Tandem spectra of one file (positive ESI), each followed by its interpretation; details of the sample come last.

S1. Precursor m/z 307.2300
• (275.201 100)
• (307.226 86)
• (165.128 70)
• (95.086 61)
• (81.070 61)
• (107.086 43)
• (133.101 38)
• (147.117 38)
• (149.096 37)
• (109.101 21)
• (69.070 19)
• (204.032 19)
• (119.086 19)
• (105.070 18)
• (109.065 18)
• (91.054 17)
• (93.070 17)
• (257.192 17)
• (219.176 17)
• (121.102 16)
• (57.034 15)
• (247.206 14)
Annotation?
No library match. Formula: undetermined. By mass alone: 107.086 C8H11+, 105.070 C8H9+, 95.086 C7H11+, 93.070 C7H9+, 91.054 C7H7+, 81.070 C6H9+, 69.070 C5H9+, 57.034 C3H5O+. Observed at 374 s.

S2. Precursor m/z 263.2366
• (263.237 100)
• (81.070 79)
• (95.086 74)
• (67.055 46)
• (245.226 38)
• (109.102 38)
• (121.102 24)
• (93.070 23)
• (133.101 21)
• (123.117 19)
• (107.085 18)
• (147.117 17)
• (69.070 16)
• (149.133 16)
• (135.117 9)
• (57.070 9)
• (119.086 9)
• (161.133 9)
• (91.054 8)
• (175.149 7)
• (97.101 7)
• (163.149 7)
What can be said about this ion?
Ion formula C18H31O+; adduct and structure open. Class: Fatty Acyls. Observed at 374 s.
Peak assignments: m/z 57.070 C4H9+ | m/z 67.055 C5H7+ (C13H24O lost) | m/z 69.070 C5H9+ (C13H22O lost) | m/z 81.070 C6H9+ (C12H22O lost) | m/z 91.054 C7H7+ (C11H24O lost) | m/z 93.070 C7H9+ (C11H22O lost) | m/z 95.086 C7H11+ (C11H20O lost) | m/z 97.101 C7H13+ (C11H18O lost) | m/z 107.085 C8H11+ (C10H20O lost) | m/z 109.102 C8H13+ (C10H18O lost) | m/z 119.086 C9H11+ (C9H20O lost) | m/z 121.102 C9H13+ (C9H18O lost) | m/z 123.117 C9H15+ (C9H16O lost) | m/z 133.101 C10H13+ (C8H18O lost) | m/z 135.117 C10H15+ (C8H16O lost) | m/z 147.117 C11H15+ (C7H16O lost) | m/z 149.133 C11H17+ (C7H14O lost) | m/z 161.133 C12H17+ (C6H14O lost) | m/z 163.149 C12H19+ (C6H12O lost) | m/z 175.149 C13H19+ (C5H12O lost) | m/z 245.226 C18H29+ (H2O lost) | m/z 263.237 C18H31O+ precursor

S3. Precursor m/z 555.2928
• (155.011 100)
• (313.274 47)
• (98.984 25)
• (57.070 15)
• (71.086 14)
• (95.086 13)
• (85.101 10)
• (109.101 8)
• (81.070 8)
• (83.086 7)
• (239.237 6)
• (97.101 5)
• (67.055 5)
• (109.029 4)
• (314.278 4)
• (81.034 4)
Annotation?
Likely the lipid LPI 16:0 (C25H49O12P, [M+H-H2O]+). Observed at 374 s.
Peak assignments: m/z 57.070 C4H9+ | m/z 67.055 C5H7+ | m/z 71.086 C5H11+ | m/z 81.034 C5H5O+ | m/z 81.070 C6H9+ | m/z 83.086 C6H11+ | m/z 85.101 C6H13+ | m/z 95.086 C7H11+ | m/z 97.101 C7H13+ | m/z 98.984 H4O4P+ | m/z 109.029 C6H5O2+ | m/z 109.101 C8H13+ | m/z 155.011 C3H8O5P+ | m/z 239.237 C16H31O+ | m/z 313.274 C19H37O3+

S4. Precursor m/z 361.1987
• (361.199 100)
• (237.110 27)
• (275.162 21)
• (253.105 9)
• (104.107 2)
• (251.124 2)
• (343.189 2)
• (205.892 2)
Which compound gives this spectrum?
Best ion formula, uncertain: C19H30NaO5+. Observed at 375 s.
Peak assignments: m/z 237.110 C11H18NaO4+ (C8H12O lost) | m/z 253.105 C11H18NaO5+ (C8H12 lost) | m/z 275.162 C15H24NaO3+ (C4H6O2 lost) | m/z 343.189 C19H28NaO4+ (H2O lost) | m/z 361.199 C19H30NaO5+ precursor

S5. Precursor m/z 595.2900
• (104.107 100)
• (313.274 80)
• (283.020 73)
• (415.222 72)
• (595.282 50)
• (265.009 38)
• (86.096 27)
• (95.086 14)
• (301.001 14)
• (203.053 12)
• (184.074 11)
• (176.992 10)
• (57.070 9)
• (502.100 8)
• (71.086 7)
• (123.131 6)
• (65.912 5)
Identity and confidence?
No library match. Formula: undetermined. By mass alone: 104.107 C5H14NO+, 95.086 C7H11+, 86.096 C5H12N+, 71.086 C5H11+, 57.070 C4H9+. Observed at 375 s.

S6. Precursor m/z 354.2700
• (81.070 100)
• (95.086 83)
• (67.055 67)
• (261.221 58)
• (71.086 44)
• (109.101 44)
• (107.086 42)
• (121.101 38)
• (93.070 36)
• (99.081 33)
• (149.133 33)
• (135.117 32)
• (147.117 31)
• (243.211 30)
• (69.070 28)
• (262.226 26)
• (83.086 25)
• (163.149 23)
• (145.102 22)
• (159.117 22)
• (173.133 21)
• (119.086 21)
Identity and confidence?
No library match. Formula: undetermined. By mass alone: 149.133 C11H17+, 147.117 C11H15+, 145.102 C11H13+, 135.117 C10H15+, 121.101 C9H13+, 119.086 C9H11+, 109.101 C8H13+, 107.086 C8H11+, 95.086 C7H11+, 93.070 C7H9+, 83.086 C6H11+, 81.070 C6H9+, 71.086 C5H11+, 69.070 C5H9+, 67.055 C5H7+. Observed at 375 s.

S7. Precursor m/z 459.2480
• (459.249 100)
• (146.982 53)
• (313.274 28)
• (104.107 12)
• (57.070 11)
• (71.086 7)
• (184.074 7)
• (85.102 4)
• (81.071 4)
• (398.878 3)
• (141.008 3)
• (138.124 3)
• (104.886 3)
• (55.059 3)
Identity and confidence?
Best ion formula, uncertain: C21H41NaO7P+. Observed at 377 s.
Possible structures for C21H41O7P [M+Na]+ (probability): CCCCCCCCCCCCCCCC(=O)OCC(O)COP1(=O)OCCO1 (in silico) (0.12) | not listed (0.88)
Peak assignments: m/z 57.070 C4H9+ | m/z 71.086 C5H11+ | m/z 81.071 C6H9+ | m/z 85.102 C6H13+ | m/z 146.982 C2H5NaO4P+ | m/z 184.074 C9H12O4+• | m/z 313.274 C19H37O3+ (C2H4NaO4P lost) | m/z 459.249 C21H41NaO7P+ precursor

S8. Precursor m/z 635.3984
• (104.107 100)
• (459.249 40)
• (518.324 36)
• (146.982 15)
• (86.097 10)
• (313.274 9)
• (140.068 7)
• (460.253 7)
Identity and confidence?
Best ion formula, uncertain: C30H60NaO12+. Another ion of the same compound would help confirm this. Much of the strong signal is not assigned to this ion. Observed at 378 s.

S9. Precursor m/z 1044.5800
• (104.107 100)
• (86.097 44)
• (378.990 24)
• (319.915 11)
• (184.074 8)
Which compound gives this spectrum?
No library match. Formula: undetermined. By mass alone: 104.107 C5H14NO+, 86.097 C5H12N+. Observed at 379 s.

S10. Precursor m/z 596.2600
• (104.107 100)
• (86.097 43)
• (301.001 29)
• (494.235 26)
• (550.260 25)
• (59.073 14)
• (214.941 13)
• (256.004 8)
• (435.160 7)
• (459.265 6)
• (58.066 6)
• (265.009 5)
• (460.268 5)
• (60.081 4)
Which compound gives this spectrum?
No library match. Formula: undetermined. By mass alone: 104.107 C5H14NO+, 86.097 C5H12N+, 58.066 C3H8N+. Observed at 380 s.

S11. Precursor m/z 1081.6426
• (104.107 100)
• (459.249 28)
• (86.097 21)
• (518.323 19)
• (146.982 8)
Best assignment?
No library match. Formula: undetermined. By mass alone: 104.107 C5H14NO+, 86.097 C5H12N+. Observed at 381 s.

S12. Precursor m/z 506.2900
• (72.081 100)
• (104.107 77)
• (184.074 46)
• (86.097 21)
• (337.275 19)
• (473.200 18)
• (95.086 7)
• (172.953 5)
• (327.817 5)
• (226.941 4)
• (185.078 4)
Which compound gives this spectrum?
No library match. Formula candidates: C31H40NO5+ 0.69. The first would be C31H39NO5 as [M+H]+. Assuming C31H40NO5+: assigned ions: 104.107 C5H14NO+, 95.086 C7H11+, 86.097 C5H12N+, 72.081 C4H10N+. Observed at 382 s.

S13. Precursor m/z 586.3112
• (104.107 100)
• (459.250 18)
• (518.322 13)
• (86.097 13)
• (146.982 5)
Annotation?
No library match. Formula: undetermined. By mass alone: 104.107 C5H14NO+, 86.097 C5H12N+. Observed at 382 s.

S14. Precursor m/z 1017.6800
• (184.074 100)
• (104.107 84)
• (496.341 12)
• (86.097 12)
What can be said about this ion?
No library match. Formula: undetermined. By mass alone: 104.107 C5H14NO+, 86.097 C5H12N+. Observed at 383 s.

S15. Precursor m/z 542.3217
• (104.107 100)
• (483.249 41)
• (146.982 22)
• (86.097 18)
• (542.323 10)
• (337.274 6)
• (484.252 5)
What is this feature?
Likely formula C26H50NO7P ([M+Na]+, ion C26H50NNaO7P+). Class: Glycerophospholipids. Observed at 383 s.
Peak assignments: m/z 86.097 C5H12N+ | m/z 104.107 C5H14NO+ | m/z 146.982 C2H5NaO4P+ | m/z 337.274 C21H37O3+ | m/z 483.249 C23H41NaO7P+ (C3H9N lost) | m/z 542.323 C26H50NNaO7P+ precursor

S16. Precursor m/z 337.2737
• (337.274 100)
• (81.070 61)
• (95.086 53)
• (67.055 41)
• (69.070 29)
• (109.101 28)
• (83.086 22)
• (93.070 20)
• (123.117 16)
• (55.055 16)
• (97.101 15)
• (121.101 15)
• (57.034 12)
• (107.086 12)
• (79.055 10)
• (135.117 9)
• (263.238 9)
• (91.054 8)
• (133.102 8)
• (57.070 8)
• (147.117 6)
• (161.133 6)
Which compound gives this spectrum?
Likely the lipid MG 18:2 (C21H38O4, [M+H-H2O]+). Observed at 386 s.
Peak assignments: m/z 55.055 C4H7+ | m/z 57.034 C3H5O+ | m/z 57.070 C4H9+ | m/z 67.055 C5H7+ | m/z 69.070 C5H9+ | m/z 79.055 C6H7+ | m/z 81.070 C6H9+ | m/z 83.086 C6H11+ | m/z 91.054 C7H7+ | m/z 93.070 C7H9+ | m/z 95.086 C7H11+ | m/z 97.101 C7H13+ | m/z 107.086 C8H11+ | m/z 109.101 C8H13+ | m/z 121.101 C9H13+ | m/z 123.117 C9H15+ | m/z 133.102 C10H13+ | m/z 135.117 C10H15+ | m/z 147.117 C11H15+ (C10H22O3 lost) | m/z 161.133 C12H17+ (C9H20O3 lost) | m/z 263.238 C18H31O+ (C3H6O2 lost) | m/z 337.274 C21H37O3+ precursor

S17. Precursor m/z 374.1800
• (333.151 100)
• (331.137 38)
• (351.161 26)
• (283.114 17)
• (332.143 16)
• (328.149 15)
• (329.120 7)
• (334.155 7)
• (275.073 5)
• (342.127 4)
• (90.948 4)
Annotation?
Reads as metal adduct ion. Observed at 386 s.

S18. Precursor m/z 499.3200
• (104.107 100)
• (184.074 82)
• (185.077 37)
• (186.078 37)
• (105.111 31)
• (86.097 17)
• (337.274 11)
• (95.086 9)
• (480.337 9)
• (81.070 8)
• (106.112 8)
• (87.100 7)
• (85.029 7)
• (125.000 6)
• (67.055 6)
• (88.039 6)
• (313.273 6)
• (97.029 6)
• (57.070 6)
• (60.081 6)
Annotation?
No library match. Formula: undetermined. By mass alone: 104.107 C5H14NO+, 97.029 C5H5O2+, 95.086 C7H11+, 88.039 C3H6NO2+, 86.097 C5H12N+, 85.029 C4H5O2+, 81.070 C6H9+, 67.055 C5H7+, 60.081 C3H10N+, 57.070 C4H9+. Observed at 387 s.

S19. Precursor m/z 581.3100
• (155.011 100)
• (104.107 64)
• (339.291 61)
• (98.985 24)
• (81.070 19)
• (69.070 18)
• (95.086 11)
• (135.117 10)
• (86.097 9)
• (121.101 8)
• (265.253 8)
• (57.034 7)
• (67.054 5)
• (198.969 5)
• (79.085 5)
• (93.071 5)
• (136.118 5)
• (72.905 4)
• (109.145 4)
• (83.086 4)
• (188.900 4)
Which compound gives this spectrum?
A weak lead: LPI 18:1, C27H51O12P, [M+H-H2O]+. Observed at 387 s.
Peak assignments: m/z 57.034 C3H5O+ | m/z 67.054 C5H7+ | m/z 69.070 C5H9+ | m/z 81.070 C6H9+ | m/z 83.086 C6H11+ | m/z 93.071 C7H9+ | m/z 95.086 C7H11+ | m/z 98.985 H4O4P+ | m/z 121.101 C9H13+ | m/z 135.117 C10H15+ | m/z 155.011 C3H8O5P+ | m/z 265.253 C18H33O+ | m/z 339.291 C21H39O3+

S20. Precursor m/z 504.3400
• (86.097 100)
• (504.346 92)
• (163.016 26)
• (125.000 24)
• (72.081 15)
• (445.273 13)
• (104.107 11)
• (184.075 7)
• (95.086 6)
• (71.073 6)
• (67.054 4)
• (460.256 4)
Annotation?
A weak lead: LPC O-16:0, C24H52NO6P, [M+Na]+. This scan alone may not settle the call. Observed at 388 s.
Peak assignments: m/z 67.054 C5H7+ | m/z 72.081 C4H10N+ | m/z 86.097 C5H12N+ | m/z 95.086 C7H11+ | m/z 104.107 C5H14NO+ | m/z 504.346 C24H52NNaO6P+ precursor

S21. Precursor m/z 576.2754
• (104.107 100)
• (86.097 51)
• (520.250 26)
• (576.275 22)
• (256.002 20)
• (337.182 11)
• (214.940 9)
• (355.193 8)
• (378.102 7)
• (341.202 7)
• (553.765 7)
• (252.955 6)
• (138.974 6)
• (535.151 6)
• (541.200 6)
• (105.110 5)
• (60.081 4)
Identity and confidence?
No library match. Formula: undetermined. By mass alone: 104.107 C5H14NO+, 86.097 C5H12N+. Observed at 389 s.

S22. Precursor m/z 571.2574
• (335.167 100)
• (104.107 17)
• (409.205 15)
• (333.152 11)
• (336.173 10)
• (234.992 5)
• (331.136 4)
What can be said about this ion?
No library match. Formula: undetermined. Mass differences fit C6H10O5 to 409.205. By mass alone: 104.107 C5H14NO+. Observed at 390 s.

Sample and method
Species: Mus musculus
MS platform: Q Exactive
Material: stomach
Extract: methanol-water (1:1)
Method: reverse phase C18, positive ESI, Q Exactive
Study: ABX 3D Mouse Plates 1-16
Accession: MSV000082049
